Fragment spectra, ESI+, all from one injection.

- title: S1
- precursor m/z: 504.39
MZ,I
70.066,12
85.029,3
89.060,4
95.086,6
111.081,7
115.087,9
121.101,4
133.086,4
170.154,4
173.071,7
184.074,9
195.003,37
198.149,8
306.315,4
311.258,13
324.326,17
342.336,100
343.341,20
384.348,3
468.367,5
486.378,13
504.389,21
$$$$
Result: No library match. No formula scored well. Small ions: 115.087 C5H11N2O+, 111.081 C7H11O+, 95.086 C7H11+. Elutes at 787 s.

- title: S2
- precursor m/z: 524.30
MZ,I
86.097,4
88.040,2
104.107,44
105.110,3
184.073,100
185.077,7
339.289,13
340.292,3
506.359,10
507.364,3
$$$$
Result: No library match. No formula scored well. Small ions: 104.107 C5H14NO+. Possible markers: 104.107 (choline). Elutes at 790 s.

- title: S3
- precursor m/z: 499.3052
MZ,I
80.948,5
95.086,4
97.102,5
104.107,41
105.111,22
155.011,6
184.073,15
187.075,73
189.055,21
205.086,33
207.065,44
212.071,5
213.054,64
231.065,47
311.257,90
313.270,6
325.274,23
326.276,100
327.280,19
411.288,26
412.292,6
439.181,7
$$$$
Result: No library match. No formula scored well. Small ions: 104.107 C5H14NO+, 97.102 C7H13+. Possible markers: 104.107 (choline). Elutes at 796 s.

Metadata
Species: Theonella swinhoei
Instrument: Q Exactive
Preparation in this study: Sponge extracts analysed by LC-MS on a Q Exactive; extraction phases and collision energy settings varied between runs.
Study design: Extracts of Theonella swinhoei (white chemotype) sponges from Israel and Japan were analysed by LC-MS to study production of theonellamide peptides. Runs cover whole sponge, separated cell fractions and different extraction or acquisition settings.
Sample metadata: material: sponge tissue
Study: Theonella swinhoei (white chemotype)
